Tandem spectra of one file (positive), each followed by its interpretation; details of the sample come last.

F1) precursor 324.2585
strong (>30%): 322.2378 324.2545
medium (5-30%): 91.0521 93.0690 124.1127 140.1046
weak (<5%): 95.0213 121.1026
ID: Ion formula probably C19H34NO3+. Elutes at 2.9 min.

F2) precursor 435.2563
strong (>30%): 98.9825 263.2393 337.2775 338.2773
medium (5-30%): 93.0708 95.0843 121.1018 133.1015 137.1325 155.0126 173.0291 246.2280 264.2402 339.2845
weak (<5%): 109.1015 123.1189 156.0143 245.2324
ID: Tentatively the lipid LPA 18:2 (C21H39O7P, [M+H]+). This scan alone may not settle the call. Elutes at 5.3 min.
Fragment ions: 93.0708 C7H9+; 95.0843 C7H11+; 98.9825 H4O4P+; 109.1015 C8H13+; 121.1018 C9H13+; 133.1015 C10H13+; 137.1325 C10H17+; 263.2393 C18H31O+; 337.2775 C21H37O3+ (H3PO4 lost)

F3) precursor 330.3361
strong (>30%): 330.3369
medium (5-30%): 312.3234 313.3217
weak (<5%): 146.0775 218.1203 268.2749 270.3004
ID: Ion formula probably C20H44NO2+. Elutes at 5.5 min.

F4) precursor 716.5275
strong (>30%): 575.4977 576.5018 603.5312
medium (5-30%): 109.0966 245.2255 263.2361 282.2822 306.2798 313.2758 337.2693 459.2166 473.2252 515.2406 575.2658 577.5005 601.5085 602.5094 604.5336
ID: C39H75NO8P+; most likely C39H74NO8P as [M+H]+. No structure assigned. Likely class: Glycerophospholipids. Elutes at 7.5 min.
Fragment ions: 245.2255 C18H29+; 263.2361 C18H31O+; 282.2822 C18H36NO+; 306.2798 C20H36NO+; 313.2758 C19H37O3+; 576.5018 C36H66NO4+

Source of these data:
Organisms in the study include: Solanum lycopersicum, Capsicum annuum, Solanum umbelliferum
Acquired on: micrOTOF-Q II
Material: stem
Extract: ethyl acetate:methanol:water 2:2:1
Title: 3D Nightshades MTQ
Repository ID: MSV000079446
